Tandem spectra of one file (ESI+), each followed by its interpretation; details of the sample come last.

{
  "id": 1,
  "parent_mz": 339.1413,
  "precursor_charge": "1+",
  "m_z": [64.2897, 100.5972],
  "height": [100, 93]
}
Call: Ion formula C15H24NaO7+; adduct and structure open. Another ion of the same compound would help confirm this. Much of the strong signal is not assigned to this ion. The spectrum may be mixed. RT 1722 s. CE 30.

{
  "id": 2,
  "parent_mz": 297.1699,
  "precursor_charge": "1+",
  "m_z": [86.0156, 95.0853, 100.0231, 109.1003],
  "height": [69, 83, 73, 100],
  "label": ["", "C7H11+", "", "C8H13+"]
}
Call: Tentative composition C16H25O5+. Another ion of the same compound would help confirm this. The spectrum may be mixed. RT 1722 s. CE 30.

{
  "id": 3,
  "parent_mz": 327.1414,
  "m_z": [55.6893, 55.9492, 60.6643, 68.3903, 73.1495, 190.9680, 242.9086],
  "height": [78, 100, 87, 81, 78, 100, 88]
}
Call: Tentative composition C14H24NaO7+. Another ion of the same compound would help confirm this. Much of the strong signal is not assigned to this ion. The spectrum may be mixed. RT 1722 s. CE 30.

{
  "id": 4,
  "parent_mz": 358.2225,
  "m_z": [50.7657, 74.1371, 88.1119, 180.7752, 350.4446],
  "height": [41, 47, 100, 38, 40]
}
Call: Tentative composition C18H32NO6+. A better scan would help confirm this. Much of the strong signal is not assigned to this ion. The spectrum may be mixed. RT 1723 s. CE 30.

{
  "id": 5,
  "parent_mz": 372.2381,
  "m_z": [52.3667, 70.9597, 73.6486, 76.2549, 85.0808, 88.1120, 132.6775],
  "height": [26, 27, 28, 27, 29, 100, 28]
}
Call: Tentative composition C19H34NO6+. Another ion of the same compound would help confirm this. Much of the strong signal is not assigned to this ion. The spectrum may be mixed. RT 1723 s. CE 30.

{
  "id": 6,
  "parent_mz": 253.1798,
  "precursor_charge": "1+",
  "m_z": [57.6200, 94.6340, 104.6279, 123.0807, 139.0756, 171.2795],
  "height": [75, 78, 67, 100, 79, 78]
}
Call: Ion formula C15H25O3+; adduct and structure open. A better scan would help confirm this. Much of the strong signal is not assigned to this ion. The spectrum may be mixed. RT 1723 s. CE 30.

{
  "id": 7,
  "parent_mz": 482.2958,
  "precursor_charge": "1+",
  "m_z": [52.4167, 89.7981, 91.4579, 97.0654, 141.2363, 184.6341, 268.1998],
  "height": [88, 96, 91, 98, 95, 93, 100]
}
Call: Tentative composition C22H44NO10+. Another ion of the same compound would help confirm this. Much of the strong signal is not assigned to this ion. RT 1724 s. CE 30.

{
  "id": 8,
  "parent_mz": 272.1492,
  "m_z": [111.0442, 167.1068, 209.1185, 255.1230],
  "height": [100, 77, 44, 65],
  "label": ["C6H7O2+", "C10H15O2+", "", "C13H19O5+"]
}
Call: Tentative composition C13H22NO5+. The spectrum may be mixed. RT 1724 s. CE 30.

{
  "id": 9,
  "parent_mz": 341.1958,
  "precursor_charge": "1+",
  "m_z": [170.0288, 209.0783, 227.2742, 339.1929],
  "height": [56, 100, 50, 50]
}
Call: Tentative composition C18H29O6+. A better scan would help confirm this. Much of the strong signal is not assigned to this ion. The spectrum may be mixed. RT 1724 s. CE 30.

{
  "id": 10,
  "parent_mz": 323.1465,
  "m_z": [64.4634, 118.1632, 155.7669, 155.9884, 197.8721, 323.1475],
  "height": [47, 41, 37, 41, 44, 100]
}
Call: Tentative composition C15H24NaO6+. Another ion of the same compound would help confirm this. Much of the strong signal is not assigned to this ion. The spectrum may be mixed. RT 1724 s. CE 30.

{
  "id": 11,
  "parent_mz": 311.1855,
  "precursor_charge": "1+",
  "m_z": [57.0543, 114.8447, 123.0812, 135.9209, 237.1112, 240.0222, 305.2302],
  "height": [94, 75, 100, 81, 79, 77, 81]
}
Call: Tentative composition C17H27O5+. Another ion of the same compound would help confirm this. Much of the strong signal is not assigned to this ion. The spectrum may be mixed. RT 1724 s. CE 30.

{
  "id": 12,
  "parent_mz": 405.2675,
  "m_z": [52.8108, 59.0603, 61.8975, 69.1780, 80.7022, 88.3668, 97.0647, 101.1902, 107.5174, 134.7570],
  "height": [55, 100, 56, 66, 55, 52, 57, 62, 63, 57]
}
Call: Tentative composition C20H38NO7+. The selected precursor is its M+1 isotope peak. The spectrum may be mixed. RT 1724 s. CE 30.

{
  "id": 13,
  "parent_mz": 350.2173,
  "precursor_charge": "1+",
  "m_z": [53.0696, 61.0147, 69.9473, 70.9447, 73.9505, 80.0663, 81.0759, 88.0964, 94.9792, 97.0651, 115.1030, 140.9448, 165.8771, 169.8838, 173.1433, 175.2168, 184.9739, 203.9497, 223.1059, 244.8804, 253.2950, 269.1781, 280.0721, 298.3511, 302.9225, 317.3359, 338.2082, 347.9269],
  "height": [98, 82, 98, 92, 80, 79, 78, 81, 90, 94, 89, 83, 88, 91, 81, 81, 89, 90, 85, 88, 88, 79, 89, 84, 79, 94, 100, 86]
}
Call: Ion formula C16H32NO7+; adduct and structure open. A better scan would help confirm this. Much of the strong signal is not assigned to this ion. RT 1724 s. CE 30.

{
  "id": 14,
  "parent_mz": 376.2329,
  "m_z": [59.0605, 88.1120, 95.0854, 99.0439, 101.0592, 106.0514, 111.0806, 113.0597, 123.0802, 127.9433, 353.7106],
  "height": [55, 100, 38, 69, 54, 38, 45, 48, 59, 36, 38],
  "label": ["", "C5H14N+", "C7H11+", "C5H7O2+", "C5H9O2+", "", "C7H11O+", "C6H9O2+", "C8H11O+", "", ""]
}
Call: Tentative composition C18H34NO7+. A better scan would help confirm this. RT 1724 s. CE 30.

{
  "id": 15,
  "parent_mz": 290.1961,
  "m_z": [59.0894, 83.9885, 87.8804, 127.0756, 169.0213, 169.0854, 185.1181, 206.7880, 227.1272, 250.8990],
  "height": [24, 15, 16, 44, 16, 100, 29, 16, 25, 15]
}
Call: Tentative composition C14H28NO5+. A better scan would help confirm this. Much of the strong signal is not assigned to this ion. The spectrum may be mixed. RT 1725 s. CE 30.

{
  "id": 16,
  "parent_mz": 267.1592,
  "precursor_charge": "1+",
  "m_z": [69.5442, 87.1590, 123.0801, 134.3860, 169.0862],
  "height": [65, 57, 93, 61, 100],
  "label": ["", "", "C8H11O+", "", "C9H13O3+"]
}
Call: Ion formula C15H23O4+; adduct and structure open. RT 1725 s. CE 30.

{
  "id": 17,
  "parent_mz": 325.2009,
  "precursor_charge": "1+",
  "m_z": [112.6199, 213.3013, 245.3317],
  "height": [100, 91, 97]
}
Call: Ion formula C18H29O5+; adduct and structure open. A better scan would help confirm this. Much of the strong signal is not assigned to this ion. The spectrum may be mixed. RT 1725 s. CE 30.

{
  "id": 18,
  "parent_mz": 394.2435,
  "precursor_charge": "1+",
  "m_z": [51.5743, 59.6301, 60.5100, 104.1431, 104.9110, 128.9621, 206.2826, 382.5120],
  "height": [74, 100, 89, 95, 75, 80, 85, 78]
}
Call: Tentative composition C18H36NO8+. Another ion of the same compound would help confirm this. Much of the strong signal is not assigned to this ion. RT 1725 s. CE 30.

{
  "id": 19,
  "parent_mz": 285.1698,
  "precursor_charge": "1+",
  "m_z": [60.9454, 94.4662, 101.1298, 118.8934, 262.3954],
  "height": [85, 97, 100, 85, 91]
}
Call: Tentative composition C15H25O5+. A better scan would help confirm this. Much of the strong signal is not assigned to this ion. RT 1725 s. CE 30.

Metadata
Sample origin: Caenorhabditis elegans
Acquired on: Thermo Orbitrap ID-X Tribrid
Study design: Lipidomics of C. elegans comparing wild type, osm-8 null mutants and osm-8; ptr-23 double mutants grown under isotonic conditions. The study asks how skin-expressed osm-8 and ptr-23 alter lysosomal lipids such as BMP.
This injection: material: whole worms (day 1 adults); time: day 1 adult; method: positive mode lipidomics, C18; genotype: osm-8(dr170) mutant; medium: NGM plates with OP50, 51 mM NaCl
Study: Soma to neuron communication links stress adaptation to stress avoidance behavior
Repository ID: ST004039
